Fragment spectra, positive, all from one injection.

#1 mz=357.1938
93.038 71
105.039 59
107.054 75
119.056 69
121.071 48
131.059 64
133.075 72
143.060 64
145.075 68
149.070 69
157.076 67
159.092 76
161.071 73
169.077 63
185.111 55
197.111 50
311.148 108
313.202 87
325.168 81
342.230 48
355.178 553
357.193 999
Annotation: Precursor loses CH4O to 325.168. Tentative formulas, best first: C17H30N2O4P+ (score 0.37, explains 32%). tR 3.7 min.

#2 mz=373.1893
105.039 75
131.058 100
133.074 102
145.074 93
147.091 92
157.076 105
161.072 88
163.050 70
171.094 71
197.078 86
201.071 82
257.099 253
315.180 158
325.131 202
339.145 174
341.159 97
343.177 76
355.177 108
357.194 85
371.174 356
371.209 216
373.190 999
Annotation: Precursor loses H2O to 355.177, CH2O to 343.177. tR 3.8 min.

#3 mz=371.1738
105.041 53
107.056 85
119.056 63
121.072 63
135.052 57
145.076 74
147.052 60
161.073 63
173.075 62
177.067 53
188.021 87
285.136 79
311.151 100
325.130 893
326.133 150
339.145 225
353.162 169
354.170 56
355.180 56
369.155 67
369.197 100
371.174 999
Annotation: Precursor loses H2O to 353.162, C2H6O to 325.130, C2H4O2 to 311.151. Low-mass fragments fit 145.076 C9H9N2+. Tentative formulas, best first: C17H28N2O5P+ (score 0.15, explains 47%). tR 3.8 min.

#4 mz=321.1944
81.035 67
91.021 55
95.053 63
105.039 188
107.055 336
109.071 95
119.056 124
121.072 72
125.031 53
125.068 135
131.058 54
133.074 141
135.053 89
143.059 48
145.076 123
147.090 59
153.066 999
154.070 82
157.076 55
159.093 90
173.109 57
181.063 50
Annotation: Low-mass fragments fit 145.076 C9H9N2+. tR 3.4 min.

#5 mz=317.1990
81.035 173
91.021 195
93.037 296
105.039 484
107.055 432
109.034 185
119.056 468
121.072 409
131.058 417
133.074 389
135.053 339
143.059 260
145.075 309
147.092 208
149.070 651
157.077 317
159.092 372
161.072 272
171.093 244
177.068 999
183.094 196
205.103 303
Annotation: Unassigned. tR 3.7 min.

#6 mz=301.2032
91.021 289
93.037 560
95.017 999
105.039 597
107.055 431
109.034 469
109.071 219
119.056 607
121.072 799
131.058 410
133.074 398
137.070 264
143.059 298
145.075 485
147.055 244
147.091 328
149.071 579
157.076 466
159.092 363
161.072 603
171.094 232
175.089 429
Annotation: No confident match or formula. tR 3.7 min.

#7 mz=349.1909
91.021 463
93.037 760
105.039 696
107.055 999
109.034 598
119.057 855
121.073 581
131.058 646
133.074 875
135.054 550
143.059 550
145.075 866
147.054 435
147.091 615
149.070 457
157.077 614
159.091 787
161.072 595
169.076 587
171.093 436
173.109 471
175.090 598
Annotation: Low-mass fragments fit 169.076 C11H9N2+. tR 3.6 min.

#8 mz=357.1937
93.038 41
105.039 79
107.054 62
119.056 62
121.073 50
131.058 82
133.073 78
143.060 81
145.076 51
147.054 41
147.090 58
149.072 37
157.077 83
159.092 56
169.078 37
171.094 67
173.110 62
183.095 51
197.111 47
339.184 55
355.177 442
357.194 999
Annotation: Precursor loses H2O to 339.184. Low-mass fragments fit 145.076 C9H9N2+. Tentative formulas, best first: C17H30N2O4P+ (score 0.22, explains 46%). tR 3.8 min.

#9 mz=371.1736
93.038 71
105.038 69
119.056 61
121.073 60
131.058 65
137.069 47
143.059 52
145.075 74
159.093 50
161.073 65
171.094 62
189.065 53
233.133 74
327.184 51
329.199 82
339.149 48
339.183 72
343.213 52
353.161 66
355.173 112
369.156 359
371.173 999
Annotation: Precursor loses H2O to 353.161, CO2 to 327.184. tR 3.5 min.

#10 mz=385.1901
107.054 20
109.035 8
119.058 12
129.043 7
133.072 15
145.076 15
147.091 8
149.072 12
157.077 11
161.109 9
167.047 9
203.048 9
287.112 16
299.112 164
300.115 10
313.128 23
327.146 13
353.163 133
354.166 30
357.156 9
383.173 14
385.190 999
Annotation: Precursor loses CH4O to 353.163. Low-mass fragments fit 145.076 C9H9N2+. tR 3.4 min.

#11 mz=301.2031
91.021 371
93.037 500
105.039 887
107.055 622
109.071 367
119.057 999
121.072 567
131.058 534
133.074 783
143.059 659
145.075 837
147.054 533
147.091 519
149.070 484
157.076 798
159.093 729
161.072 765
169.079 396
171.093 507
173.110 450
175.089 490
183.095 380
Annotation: Low-mass fragments fit 149.070 C8H9N2O+. tR 3.8 min.

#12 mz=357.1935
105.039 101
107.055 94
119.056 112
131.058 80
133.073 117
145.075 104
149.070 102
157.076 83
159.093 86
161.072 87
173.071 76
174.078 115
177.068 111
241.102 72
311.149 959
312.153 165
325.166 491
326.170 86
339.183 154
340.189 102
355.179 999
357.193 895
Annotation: Precursor loses H2O to 339.183, CH4O to 325.166. tR 3.7 min.

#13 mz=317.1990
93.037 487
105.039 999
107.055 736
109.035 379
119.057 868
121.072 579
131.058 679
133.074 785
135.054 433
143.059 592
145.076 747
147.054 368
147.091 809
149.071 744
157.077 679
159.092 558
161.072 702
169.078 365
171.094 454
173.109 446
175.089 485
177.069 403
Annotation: Low-mass fragments fit 145.076 C9H9N2+. tR 3.8 min.

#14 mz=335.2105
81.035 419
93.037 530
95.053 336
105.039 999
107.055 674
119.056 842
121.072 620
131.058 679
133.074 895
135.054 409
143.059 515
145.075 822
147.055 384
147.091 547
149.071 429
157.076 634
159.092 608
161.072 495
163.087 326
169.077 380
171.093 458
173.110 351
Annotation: No annotation. tR 3.6 min.

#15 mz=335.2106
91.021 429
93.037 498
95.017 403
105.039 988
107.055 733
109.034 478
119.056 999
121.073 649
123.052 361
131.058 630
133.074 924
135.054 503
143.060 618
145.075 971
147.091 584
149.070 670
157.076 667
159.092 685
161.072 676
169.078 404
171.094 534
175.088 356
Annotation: No annotation. tR 3.5 min.

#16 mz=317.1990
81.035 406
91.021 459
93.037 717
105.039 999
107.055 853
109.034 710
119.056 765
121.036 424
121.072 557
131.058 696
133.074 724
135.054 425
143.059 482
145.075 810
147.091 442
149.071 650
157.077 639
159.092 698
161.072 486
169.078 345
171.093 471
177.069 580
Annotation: Unknown. tR 3.5 min.

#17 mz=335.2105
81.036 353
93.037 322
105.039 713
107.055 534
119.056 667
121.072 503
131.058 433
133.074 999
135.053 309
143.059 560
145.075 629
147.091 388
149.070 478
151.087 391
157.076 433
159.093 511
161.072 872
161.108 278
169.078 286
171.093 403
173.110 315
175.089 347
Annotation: Low-mass fragments fit 161.108 C10H13N2+, 151.087 C8H11N2O+. tR 3.6 min.

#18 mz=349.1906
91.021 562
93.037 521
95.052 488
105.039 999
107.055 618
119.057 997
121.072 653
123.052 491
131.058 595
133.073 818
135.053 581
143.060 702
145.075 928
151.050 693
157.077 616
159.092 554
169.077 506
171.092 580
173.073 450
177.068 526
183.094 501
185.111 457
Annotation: Unassigned. tR 3.6 min.

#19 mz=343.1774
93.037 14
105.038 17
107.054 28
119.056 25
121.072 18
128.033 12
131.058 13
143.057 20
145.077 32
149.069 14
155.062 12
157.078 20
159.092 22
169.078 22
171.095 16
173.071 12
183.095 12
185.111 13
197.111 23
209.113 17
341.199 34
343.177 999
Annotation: Low-mass fragments fit 145.077 C9H9N2+. tR 3.5 min.

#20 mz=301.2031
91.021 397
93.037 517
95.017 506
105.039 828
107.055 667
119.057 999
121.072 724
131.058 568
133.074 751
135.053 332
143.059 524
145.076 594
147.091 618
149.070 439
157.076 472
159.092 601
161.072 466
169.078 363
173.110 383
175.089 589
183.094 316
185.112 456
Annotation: Low-mass fragments fit 145.076 C9H9N2+. tR 3.7 min.

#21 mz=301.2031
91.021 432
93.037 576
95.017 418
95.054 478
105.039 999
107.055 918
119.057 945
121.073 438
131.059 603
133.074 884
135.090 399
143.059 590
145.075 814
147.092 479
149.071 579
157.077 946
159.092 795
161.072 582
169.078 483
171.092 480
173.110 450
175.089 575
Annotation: Low-mass fragments fit 149.071 C8H9N2O+. tR 3.6 min.

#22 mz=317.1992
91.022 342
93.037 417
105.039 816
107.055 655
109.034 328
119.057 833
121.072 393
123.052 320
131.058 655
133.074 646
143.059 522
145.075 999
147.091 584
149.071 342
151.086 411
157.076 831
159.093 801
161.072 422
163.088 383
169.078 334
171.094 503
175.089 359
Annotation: Unassigned. tR 3.4 min.

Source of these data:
Source: Sarcophyton glaucum
Acquired on: maXis
Material: soft coral, dried
Setting: marine, 5-30 m depth
Extract: dichloromethane-methanol (1:1)
Method: C18 reverse phase, ESI positive, maXis
Study: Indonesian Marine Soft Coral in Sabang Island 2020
Tags: Diterpenoid, Cembrane, Sabang Island
